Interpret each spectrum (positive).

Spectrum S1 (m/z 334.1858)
* 97.0647 <0.301> "C6H9O+"
* 99.0435 <0.239> "C5H7O2+"
* 101.0592 <0.154> "C5H9O2+"
* 113.0596 <0.168> "C6H9O2+"
* 115.0751 <0.137> "C6H11O2+"
* 131.0703 <0.179> "C6H11O3+"
* 141.0904 <0.104> "C8H13O2+ (loss of C7H15NO5)"
* 169.0876 <0.104> "C12H11N+•"
* 215.1280 <1.000> "C11H19O4+ (loss of C4H9NO3)"
* 316.1888 <0.095>
Interpretation: Tentative composition C15H28NO7+. The call may need more than this one scan. Elutes at 16.4 min.

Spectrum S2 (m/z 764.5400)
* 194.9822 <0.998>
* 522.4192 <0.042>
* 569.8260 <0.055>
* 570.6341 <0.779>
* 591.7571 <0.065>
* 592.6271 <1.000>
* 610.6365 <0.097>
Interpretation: Tentative composition C40H79NO10P+. A better scan would help confirm this. Some main peaks are unassigned, so the spectrum may be mixed. Elutes at 16.2 min.

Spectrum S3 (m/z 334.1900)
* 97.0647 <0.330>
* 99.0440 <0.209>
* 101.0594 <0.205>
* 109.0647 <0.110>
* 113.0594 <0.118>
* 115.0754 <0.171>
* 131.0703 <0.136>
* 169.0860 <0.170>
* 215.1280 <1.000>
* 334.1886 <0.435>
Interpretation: Low-mass fragments fit 131.0703 C6H11O3+, 115.0754 C6H11O2+, 113.0594 C6H9O2+, 109.0647 C7H9O+, 101.0594 C5H9O2+, 99.0440 C5H7O2+, 97.0647 C6H9O+. Formula: undetermined. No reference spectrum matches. Elutes at 17.0 min.

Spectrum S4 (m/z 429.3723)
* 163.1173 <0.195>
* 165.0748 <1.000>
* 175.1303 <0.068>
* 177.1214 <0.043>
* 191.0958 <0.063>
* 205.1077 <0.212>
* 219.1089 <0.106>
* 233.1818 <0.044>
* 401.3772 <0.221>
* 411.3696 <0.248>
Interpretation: Ion formula C29H49O2+; adduct and structure open. A better scan would help confirm this. Some main peaks are unassigned, so the spectrum may be mixed. Elutes at 16.0 min.

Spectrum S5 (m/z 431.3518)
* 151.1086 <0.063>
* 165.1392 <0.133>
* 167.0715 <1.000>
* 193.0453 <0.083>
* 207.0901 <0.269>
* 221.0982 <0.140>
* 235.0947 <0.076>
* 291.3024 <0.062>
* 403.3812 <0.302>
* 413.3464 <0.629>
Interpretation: Tentative composition C28H47O3+. Elutes at 15.8 min.

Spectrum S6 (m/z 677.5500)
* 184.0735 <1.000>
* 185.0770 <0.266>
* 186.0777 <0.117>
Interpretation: Likely inorganic or metal-containing ion. A better scan would help confirm this. Elutes at 15.9 min.

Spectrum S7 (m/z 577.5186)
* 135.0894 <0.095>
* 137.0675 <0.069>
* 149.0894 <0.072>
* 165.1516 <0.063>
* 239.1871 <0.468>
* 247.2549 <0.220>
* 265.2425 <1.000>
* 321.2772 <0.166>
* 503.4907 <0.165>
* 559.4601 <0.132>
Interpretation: Ion formula C37H69O4+; adduct and structure open. A better scan would help confirm this. Some main peaks are unassigned, so the spectrum may be mixed. Elutes at 16.8 min.

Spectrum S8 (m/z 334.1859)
* 97.0646 <0.476> "C6H9O+"
* 99.0437 <0.523> "C5H7O2+"
* 101.0595 <0.402> "C5H9O2+"
* 109.0648 <0.174> "C7H9O+"
* 111.0802 <0.176> "C7H11O+"
* 113.0595 <0.379> "C6H9O2+"
* 115.0753 <0.331> "C6H11O2+"
* 169.0853 <0.327> "C9H13O3+ (loss of C6H15NO4)"
* 215.1281 <1.000> "C11H19O4+ (loss of C4H9NO3)"
* 241.2715 <0.240>
Interpretation: Tentative composition C15H28NO7+. A better scan would help confirm this. Elutes at 15.6 min.

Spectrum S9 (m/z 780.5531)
* 184.0763 <1.000> "C12H10NO+"
* 596.5663 <0.066>
* 720.5870 <0.436>
* 721.5602 <0.139>
Interpretation: Probably PC 36:5, C44H78NO8P, as [M+H]+. Elutes at 17.2 min.

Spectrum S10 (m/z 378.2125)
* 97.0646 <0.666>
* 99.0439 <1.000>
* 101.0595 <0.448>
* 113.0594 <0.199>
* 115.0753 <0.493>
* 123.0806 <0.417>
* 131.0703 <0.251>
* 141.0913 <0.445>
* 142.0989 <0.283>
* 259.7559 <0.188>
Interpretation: Low-mass fragments fit 141.0913 C8H13O2+, 131.0703 C6H11O3+, 123.0806 C8H11O+, 115.0753 C6H11O2+, 101.0595 C5H9O2+, 99.0439 C5H7O2+, 97.0646 C6H9O+. Tentative formulas, best first: C17H32NO8+, score 0.39. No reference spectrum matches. Elutes at 16.5 min.

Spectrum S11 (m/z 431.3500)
* 151.0754 <0.101> "C9H11O2+"
* 163.1116 <0.124> "C11H15O+"
* 165.0910 <1.000> "C10H13O2+"
* 166.0943 <0.643>
* 167.0703 <0.746> "C9H11O3+"
* 177.0912 <0.129> "C11H13O2+"
* 191.1064 <0.108> "C12H15O2+"
* 205.1224 <0.130> "C13H17O2+"
* 206.1260 <0.112>
* 207.1014 <0.141> "C12H15O3+"
Interpretation: Tentative composition C28H47O3+. A better scan would help confirm this. Elutes at 16.0 min.
Possible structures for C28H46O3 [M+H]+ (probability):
  CC(=CCC1=C(O)C(C)=C(C)C(=O)C1=O)CCCC(C)CCCC(C)CCCC(C)C (11%)
  CC1=C(C)C2=C(CCC(C)(CCCC(C)CCCC(C)CCCC(C)C)O2)C(=O)C1=O (9%)
  other (80%)

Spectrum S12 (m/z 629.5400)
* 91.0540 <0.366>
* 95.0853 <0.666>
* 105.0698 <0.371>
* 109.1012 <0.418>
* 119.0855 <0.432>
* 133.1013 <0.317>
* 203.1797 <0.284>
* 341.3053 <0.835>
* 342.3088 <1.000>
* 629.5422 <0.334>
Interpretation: Tentative composition C41H71O4+. Class: Glycerolipids. What was isolated is the M+2 isotope of that ion. Elutes at 17.2 min.

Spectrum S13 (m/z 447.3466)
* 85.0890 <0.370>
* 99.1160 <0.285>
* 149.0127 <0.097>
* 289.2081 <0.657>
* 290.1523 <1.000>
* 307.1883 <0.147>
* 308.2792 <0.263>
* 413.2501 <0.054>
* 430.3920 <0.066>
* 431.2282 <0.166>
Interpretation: Tentative composition C28H47O4+. Some main peaks are unassigned, so the spectrum may be mixed. Elutes at 15.7 min.

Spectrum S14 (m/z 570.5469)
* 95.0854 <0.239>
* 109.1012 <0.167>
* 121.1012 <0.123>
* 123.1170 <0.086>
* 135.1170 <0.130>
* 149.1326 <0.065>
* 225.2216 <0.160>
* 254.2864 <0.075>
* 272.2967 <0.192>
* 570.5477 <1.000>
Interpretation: Low-mass fragments fit 149.1326 C11H17+, 135.1170 C10H15+, 123.1170 C9H15+, 121.1012 C9H13+, 109.1012 C8H13+, 95.0854 C7H11+. Formula: undetermined. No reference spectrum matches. Elutes at 16.1 min.

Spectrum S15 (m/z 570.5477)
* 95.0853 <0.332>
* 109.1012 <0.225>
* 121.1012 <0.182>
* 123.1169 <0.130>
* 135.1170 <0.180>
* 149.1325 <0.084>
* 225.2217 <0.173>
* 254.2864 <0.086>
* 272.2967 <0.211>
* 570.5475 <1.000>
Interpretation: Low-mass fragments fit 149.1325 C11H17+, 135.1170 C10H15+, 123.1169 C9H15+, 121.1012 C9H13+, 109.1012 C8H13+, 95.0853 C7H11+. Formula: undetermined. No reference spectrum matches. Elutes at 15.7 min.

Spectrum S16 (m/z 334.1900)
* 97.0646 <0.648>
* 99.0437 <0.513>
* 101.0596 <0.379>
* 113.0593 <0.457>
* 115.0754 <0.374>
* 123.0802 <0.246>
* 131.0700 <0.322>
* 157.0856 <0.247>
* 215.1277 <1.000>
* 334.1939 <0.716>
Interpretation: Low-mass fragments fit 157.0856 C8H13O3+, 131.0700 C6H11O3+, 123.0802 C8H11O+, 115.0754 C6H11O2+, 101.0596 C5H9O2+, 97.0646 C6H9O+. Formula: undetermined. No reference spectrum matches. Elutes at 16.6 min.

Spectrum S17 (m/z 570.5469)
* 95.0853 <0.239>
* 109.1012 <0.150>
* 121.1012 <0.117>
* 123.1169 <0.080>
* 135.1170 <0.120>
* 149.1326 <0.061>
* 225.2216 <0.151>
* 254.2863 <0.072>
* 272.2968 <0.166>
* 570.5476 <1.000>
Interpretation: Low-mass fragments fit 149.1326 C11H17+, 135.1170 C10H15+, 123.1169 C9H15+, 121.1012 C9H13+, 109.1012 C8H13+, 95.0853 C7H11+. Formula: undetermined. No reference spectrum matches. Elutes at 16.2 min.

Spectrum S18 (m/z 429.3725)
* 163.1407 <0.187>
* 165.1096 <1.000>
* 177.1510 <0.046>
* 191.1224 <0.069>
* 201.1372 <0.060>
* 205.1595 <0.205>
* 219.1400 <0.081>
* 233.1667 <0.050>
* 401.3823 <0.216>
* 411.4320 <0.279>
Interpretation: Ion formula C29H49O2+; adduct and structure open. A better scan would help confirm this. Some main peaks are unassigned, so the spectrum may be mixed. Elutes at 16.2 min.

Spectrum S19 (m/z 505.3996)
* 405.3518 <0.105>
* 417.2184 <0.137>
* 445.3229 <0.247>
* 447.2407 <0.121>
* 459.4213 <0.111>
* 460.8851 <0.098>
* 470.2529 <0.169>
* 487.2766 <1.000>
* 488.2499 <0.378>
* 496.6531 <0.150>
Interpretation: Tentative composition C30H53N2O4+. A better scan would help confirm this. Some main peaks are unassigned, so the spectrum may be mixed. Elutes at 15.6 min.

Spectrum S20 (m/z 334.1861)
* 97.0644 <0.443> "C6H9O+"
* 99.0441 <0.285> "C5H7O2+"
* 101.0597 <0.265> "C5H9O2+"
* 111.0804 <0.202> "C7H11O+"
* 113.0597 <0.282> "C6H9O2+"
* 115.0750 <0.275> "C6H11O2+"
* 169.0854 <0.207> "C9H13O3+ (loss of C6H15NO4)"
* 215.1279 <1.000> "C11H19O4+ (loss of C4H9NO3)"
* 240.2687 <0.199>
* 241.2726 <0.334>
Interpretation: Tentative composition C15H28NO7+. The call may need more than this one scan. Elutes at 15.8 min.

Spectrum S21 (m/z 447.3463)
* 97.1009 <0.158> "C7H13+"
* 111.1166 <0.263> "C8H15+"
* 139.0753 <0.129> "C8H11O2+"
* 165.0911 <0.608> "C10H13O2+"
* 166.0940 <0.209>
* 169.0860 <0.157> "C9H13O3+"
* 181.0859 <1.000> "C10H13O3+"
* 182.0892 <0.372>
* 429.3696 <0.115>
* 430.3761 <0.386>
Interpretation: Tentative composition C28H47O4+. A better scan would help confirm this. Elutes at 16.0 min.

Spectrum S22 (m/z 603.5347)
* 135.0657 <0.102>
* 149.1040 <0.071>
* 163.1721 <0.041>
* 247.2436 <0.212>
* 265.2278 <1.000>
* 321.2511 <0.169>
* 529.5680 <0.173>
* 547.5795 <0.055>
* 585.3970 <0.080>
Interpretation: Tentative composition C39H71O4+. Some main peaks are unassigned, so the spectrum may be mixed. Elutes at 17.2 min.

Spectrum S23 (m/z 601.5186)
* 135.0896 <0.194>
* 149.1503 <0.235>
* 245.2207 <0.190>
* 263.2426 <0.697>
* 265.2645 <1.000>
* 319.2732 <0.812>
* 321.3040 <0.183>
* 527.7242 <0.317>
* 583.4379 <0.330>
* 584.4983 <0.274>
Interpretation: Tentative composition C39H69O4+. Some main peaks are unassigned, so the spectrum may be mixed. Elutes at 15.7 min.

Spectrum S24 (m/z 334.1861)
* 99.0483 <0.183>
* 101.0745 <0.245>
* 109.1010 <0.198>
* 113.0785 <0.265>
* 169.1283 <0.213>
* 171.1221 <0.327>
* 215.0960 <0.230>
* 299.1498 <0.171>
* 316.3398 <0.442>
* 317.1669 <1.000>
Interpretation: Mass differences fit H2O + NH3 to 299.1498. Low-mass fragments fit 109.1010 C8H13+. Formula: undetermined. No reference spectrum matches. Elutes at 15.8 min.

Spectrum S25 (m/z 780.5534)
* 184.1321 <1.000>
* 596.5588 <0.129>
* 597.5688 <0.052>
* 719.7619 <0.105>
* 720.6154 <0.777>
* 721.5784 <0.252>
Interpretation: Ion formula C44H79NO8P+; adduct and structure open. A better scan would help confirm this. Elutes at 17.0 min.

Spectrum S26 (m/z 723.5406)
* 146.9820 <0.172> "C2H5NaO4P+"
* 540.4760 <1.000>
* 541.4786 <0.243>
* 664.4686 <0.322> "C36H68NNaO6P+ (loss of C3H9N)"
* 665.4719 <0.085>
Interpretation: A weak lead: SM 34:2;O2, C39H77N2O6P, [M+Na]+. Elutes at 16.2 min.

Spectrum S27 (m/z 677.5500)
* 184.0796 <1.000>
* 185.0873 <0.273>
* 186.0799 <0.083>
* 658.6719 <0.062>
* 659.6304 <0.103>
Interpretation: Likely inorganic or metal-containing ion. A better scan would help confirm this. Elutes at 15.9 min.

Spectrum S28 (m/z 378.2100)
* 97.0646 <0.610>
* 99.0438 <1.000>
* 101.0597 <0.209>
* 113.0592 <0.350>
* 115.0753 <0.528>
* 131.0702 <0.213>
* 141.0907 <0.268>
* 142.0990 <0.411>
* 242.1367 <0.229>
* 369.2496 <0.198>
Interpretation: Low-mass fragments fit 131.0702 C6H11O3+, 115.0753 C6H11O2+, 101.0597 C5H9O2+, 99.0438 C5H7O2+, 97.0646 C6H9O+. Tentative formulas, best first: C21H32NO3S+, score 0.14. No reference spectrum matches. Elutes at 15.5 min.

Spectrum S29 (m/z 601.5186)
* 95.0854 <0.454> "C7H11+"
* 97.1010 <0.137> "C7H13+"
* 109.1012 <0.314> "C8H13+"
* 121.1013 <0.253> "C9H13+"
* 123.1169 <0.185> "C9H15+"
* 135.1170 <0.241> "C10H15+"
* 149.1326 <0.144> "C11H17+"
* 263.2373 <0.168> "C18H31O+"
* 265.2528 <0.200> "C18H33O+"
* 601.5199 <1.000> "precursor"
Interpretation: C39H69O4+; most likely C39H70O5 as [M+H-H2O]+. No structure assigned. Elutes at 15.7 min.

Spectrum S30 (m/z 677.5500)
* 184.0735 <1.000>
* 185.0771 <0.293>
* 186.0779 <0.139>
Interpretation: Likely inorganic or metal-containing ion. A better scan would help confirm this. Elutes at 16.1 min.

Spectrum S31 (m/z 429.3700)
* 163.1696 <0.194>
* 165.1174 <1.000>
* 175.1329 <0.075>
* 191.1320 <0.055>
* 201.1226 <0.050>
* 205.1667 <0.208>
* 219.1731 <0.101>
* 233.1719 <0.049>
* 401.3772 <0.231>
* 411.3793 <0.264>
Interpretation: Ion formula C29H49O2+; adduct and structure open. A better scan would help confirm this. Some main peaks are unassigned, so the spectrum may be mixed. Elutes at 15.9 min.

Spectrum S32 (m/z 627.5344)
* 91.0540 <0.180> "C7H7+"
* 93.0697 <0.113> "C7H9+"
* 95.0853 <0.294> "C7H11+"
* 105.0698 <0.150> "C8H9+"
* 109.1012 <0.170> "C8H13+"
* 119.0856 <0.227> "C9H11+"
* 133.1013 <0.176> "C10H13+"
* 203.1796 <0.192> "C15H23+"
* 341.3055 <1.000> "C21H41O3+"
* 627.5352 <0.378> "precursor"
Interpretation: Tentative composition C41H71O4+. Elutes at 17.1 min.

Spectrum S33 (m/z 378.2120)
* 95.0851 <0.303> "C7H11+"
* 97.0645 <0.746> "C6H9O+"
* 99.0439 <1.000> "C5H7O2+"
* 101.0591 <0.397> "C5H9O2+"
* 111.0801 <0.418> "C7H11O+"
* 113.0591 <0.388> "C6H9O2+"
* 115.0755 <0.495> "C6H11O2+"
* 123.0807 <0.385> "C8H11O+"
* 131.0702 <0.245> "C6H11O3+"
* 141.0909 <0.466> "C8H13O2+"
Interpretation: Tentative composition C17H32NO8+. The call may need more than this one scan. Elutes at 15.7 min.

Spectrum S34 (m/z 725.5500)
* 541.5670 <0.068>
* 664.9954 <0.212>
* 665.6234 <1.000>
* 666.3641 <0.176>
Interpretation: Tentative composition C39H77N2NaO6P+. What was isolated is the M+2 isotope of that ion. Elutes at 16.3 min.

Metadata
Organism or sample type: Homo sapiens
Acquired on: LTQ Velos ETD
Method: LC-MS/MS lipidomics, positive mode
Material: blood plasma
Project: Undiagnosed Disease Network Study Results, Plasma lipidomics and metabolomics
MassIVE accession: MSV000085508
